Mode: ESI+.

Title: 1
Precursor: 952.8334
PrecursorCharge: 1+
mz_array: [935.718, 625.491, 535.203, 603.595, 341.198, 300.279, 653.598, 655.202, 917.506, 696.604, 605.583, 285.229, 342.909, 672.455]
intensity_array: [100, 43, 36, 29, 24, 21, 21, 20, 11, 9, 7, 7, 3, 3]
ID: Ion formula probably C61H110NO6+. Much of the strong signal is not assigned to this ion. Elutes at 25.4 min.

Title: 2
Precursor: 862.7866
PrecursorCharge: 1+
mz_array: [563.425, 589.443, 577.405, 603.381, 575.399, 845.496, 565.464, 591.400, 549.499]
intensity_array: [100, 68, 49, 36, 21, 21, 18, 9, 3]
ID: Ion formula probably C54H104NO6+. This scan alone may not settle the call. Much of the strong signal is not assigned to this ion. Elutes at 25.6 min.

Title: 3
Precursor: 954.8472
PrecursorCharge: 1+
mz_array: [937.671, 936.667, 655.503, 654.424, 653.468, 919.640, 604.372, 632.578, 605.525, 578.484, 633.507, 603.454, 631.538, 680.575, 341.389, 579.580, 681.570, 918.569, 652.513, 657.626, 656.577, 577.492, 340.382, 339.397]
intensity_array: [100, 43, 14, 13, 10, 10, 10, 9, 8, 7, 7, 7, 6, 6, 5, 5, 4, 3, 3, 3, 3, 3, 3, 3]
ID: Main product ions: 633.507 C39H69O6+, 632.578 C37H78NO6+. Ion formula probably C61H112NO6+. Much of the strong signal is not assigned to this ion. Elutes at 25.7 min.

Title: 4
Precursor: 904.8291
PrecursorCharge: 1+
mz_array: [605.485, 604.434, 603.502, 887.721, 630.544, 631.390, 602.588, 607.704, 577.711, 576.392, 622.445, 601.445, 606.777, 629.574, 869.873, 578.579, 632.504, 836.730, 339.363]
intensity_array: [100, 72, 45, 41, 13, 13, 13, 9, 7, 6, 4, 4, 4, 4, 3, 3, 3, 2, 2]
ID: Ion formula probably C57H110NO6+. This scan alone may not settle the call. Much of the strong signal is not assigned to this ion. Elutes at 25.8 min.

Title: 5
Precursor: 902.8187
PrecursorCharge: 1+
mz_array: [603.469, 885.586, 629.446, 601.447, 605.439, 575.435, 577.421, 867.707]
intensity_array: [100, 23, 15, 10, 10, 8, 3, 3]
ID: Ion formula probably C57H108NO6+. Much of the strong signal is not assigned to this ion. Elutes at 25.9 min.

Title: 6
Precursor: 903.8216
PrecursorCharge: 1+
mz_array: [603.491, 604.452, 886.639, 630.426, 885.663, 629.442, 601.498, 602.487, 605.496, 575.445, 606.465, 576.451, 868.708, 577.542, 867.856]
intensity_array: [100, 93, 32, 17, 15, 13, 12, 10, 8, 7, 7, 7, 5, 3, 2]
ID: Ion formula probably C57H108NO6+. The selected precursor is its M+1 isotope peak. Elutes at 25.9 min.

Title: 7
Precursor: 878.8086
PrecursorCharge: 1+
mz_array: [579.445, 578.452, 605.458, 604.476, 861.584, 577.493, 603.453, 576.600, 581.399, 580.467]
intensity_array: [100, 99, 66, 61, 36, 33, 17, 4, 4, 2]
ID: Ion formula probably C55H108NO6+. This scan alone may not settle the call. Much of the strong signal is not assigned to this ion. Elutes at 26.4 min.

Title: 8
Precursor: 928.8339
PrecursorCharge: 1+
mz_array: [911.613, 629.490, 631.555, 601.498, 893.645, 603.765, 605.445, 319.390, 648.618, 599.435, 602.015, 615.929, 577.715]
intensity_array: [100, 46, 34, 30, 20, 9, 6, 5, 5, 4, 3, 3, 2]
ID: Ion formula probably C59H110NO6+. Much of the strong signal is not assigned to this ion. Elutes at 26.4 min.

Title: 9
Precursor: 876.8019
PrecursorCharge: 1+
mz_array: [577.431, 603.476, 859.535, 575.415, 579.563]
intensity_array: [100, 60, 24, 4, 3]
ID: Ion formula probably C55H106NO6+. This scan alone may not settle the call. Much of the strong signal is not assigned to this ion. Elutes at 26.5 min.

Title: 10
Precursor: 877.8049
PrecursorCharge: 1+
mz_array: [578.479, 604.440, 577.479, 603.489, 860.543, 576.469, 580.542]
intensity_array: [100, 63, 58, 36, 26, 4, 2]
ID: Ion formula probably C55H106NO6+. The selected precursor is its M+1 isotope peak. Estimated probability 0.54. Elutes at 26.5 min.

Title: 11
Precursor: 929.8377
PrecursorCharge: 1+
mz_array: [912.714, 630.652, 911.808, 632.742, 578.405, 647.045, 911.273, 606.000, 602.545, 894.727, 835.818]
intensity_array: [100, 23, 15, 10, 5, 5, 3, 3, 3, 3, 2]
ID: Ion formula C59H110NO6+; adduct and structure open. The selected precursor is its M+1 isotope peak. Elutes at 26.5 min.

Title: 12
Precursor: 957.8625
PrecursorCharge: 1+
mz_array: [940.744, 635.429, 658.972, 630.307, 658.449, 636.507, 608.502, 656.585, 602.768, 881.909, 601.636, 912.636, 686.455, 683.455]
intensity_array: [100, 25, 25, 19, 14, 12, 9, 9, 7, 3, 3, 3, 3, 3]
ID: Ion formula probably C61H114NO6+. The selected precursor is its M+1 isotope peak. Elutes at 26.8 min.

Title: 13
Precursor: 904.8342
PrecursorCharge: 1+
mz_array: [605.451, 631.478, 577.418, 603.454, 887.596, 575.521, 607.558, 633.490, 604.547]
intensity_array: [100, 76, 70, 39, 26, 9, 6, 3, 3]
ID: Ion formula C57H110NO6+; adduct and structure open. This scan alone may not settle the call. Much of the strong signal is not assigned to this ion. Elutes at 26.9 min.

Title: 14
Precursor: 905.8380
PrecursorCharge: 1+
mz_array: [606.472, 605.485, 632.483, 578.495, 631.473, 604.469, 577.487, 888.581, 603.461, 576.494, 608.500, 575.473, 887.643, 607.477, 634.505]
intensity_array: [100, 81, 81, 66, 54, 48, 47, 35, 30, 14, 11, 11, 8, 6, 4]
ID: Ion formula probably C57H110NO6+. The selected precursor is its M+1 isotope peak. Elutes at 27.1 min.

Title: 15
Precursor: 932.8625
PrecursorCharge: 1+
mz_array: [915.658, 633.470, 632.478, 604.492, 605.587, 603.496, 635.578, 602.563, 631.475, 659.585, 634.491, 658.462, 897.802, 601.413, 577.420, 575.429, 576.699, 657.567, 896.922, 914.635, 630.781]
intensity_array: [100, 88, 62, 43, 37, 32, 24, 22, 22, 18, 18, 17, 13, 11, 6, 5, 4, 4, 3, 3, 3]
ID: Ion formula probably C59H114NO6+. This scan alone may not settle the call. Much of the strong signal is not assigned to this ion. Elutes at 27.2 min.

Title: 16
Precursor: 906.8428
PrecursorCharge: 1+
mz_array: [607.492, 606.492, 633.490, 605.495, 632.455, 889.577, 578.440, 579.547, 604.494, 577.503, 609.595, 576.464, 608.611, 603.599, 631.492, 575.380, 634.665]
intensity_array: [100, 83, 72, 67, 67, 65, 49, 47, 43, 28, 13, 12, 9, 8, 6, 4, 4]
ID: Ion formula C57H112NO6+; adduct and structure open. This scan alone may not settle the call. Much of the strong signal is not assigned to this ion. Elutes at 27.2 min.

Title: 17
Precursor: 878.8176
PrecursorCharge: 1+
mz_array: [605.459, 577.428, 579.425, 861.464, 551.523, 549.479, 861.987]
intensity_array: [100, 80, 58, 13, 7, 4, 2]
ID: Ion formula probably C55H108NO6+. This scan alone may not settle the call. Much of the strong signal is not assigned to this ion. Elutes at 27.5 min.

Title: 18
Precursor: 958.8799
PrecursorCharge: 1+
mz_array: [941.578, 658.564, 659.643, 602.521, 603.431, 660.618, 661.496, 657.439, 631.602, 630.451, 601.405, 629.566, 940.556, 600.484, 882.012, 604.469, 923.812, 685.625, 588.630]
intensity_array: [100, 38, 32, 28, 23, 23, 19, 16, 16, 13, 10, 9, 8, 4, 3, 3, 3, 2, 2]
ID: Assigned ions: 660.618 C39H82NO6+, 631.602 C42H79O3+. Ion formula probably C61H116NO6+. Much of the strong signal is not assigned to this ion. Elutes at 27.5 min.

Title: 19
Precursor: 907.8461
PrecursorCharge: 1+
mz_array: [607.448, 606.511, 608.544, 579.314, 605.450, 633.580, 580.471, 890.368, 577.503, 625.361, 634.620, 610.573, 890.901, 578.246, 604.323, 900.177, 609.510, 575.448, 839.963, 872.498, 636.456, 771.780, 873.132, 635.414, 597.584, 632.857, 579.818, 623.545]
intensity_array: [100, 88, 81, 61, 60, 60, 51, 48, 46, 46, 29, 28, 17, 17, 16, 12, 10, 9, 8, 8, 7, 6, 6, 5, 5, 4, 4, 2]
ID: Ion formula probably C57H112NO6+. The selected precursor is its M+1 isotope peak. Elutes at 27.6 min.

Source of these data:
Species: Mus musculus
Mass spectrometer: LTQ-FT Thermo Scientific
Genotype: wild type
Material: hepatocyte lipid droplets
Treatment: fed normal chow diet
Method: TG positive mode LC-MS, LTQ ion trap
Project: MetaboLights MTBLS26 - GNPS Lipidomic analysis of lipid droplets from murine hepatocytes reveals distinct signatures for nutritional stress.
